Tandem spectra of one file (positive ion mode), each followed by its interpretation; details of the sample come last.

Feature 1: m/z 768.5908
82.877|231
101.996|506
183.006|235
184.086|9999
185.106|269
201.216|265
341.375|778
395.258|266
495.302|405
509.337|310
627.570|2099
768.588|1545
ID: Tentative composition C44H83NO7P+. Retention 50.2 min.
Peaks: 627.570: C42H75O3+; 768.588: C44H83NO7P+ precursor

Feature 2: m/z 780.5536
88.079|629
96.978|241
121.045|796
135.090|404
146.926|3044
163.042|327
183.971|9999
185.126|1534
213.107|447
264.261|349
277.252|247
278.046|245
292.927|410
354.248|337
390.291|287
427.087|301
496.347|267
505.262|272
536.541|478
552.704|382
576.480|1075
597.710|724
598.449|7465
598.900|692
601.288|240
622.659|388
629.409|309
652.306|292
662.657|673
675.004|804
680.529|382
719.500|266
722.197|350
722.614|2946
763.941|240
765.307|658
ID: Tentative composition C44H79NO8P+. Much of the strong signal is not assigned to this ion. Retention 50.2 min.

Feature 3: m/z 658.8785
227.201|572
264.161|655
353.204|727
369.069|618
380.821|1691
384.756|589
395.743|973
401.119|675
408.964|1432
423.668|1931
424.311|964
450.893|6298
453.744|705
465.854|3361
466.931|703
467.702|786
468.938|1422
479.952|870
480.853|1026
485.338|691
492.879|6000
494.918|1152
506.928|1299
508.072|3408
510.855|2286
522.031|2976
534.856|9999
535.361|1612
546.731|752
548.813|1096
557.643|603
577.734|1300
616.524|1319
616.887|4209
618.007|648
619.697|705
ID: Likely inorganic or metal-containing ion. Retention 50.2 min.

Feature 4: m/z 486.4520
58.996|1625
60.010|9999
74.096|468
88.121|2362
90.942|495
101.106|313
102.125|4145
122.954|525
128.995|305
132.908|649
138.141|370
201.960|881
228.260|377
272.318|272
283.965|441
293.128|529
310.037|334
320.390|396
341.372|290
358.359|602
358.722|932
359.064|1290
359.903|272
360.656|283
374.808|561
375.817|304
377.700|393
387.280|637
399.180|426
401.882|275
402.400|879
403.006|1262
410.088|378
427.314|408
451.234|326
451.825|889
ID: Tentative composition C29H60NO4+. Much of the strong signal is not assigned to this ion. Retention 50.2 min.

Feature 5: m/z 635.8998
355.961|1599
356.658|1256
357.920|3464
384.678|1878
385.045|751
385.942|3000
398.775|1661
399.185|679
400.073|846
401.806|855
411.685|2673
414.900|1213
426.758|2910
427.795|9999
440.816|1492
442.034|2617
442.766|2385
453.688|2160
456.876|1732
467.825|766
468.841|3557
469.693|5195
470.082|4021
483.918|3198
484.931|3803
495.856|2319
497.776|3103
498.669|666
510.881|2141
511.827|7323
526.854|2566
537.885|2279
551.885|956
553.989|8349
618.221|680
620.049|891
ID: Likely inorganic or metal-containing ion. Retention 50.2 min.

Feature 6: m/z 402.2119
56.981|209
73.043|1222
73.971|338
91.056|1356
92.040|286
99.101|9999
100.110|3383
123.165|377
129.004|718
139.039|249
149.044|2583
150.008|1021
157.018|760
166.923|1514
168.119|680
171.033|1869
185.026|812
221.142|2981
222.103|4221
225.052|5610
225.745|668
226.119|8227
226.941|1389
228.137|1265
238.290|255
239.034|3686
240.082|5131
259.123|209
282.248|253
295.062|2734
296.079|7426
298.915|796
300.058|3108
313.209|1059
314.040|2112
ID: Likely siloxane background ion. A better scan would help confirm this. Retention 50.2 min.

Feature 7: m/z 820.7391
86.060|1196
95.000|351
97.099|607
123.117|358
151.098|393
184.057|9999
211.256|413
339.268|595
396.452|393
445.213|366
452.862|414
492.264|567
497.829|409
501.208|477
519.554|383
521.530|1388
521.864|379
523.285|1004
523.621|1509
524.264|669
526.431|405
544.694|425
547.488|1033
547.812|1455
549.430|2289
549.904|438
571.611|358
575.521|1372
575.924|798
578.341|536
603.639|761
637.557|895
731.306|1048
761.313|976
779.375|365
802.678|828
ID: Tentative composition C51H98NO6+. Much of the strong signal is not assigned to this ion. Retention 50.2 min.

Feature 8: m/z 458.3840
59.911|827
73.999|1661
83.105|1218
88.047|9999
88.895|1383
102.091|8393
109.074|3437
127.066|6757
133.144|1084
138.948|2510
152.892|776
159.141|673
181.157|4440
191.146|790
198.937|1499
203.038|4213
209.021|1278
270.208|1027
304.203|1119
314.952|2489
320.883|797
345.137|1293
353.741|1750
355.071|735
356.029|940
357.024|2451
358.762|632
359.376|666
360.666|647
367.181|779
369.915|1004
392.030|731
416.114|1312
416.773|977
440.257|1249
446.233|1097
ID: Formula: undetermined. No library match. Retention 50.2 min.

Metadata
Organism: Homo sapiens
Acquired on: Orbitrap Eclipse
Material: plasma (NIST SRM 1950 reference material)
Method: MS/MS in quadrupole linear ion trap
Dataset: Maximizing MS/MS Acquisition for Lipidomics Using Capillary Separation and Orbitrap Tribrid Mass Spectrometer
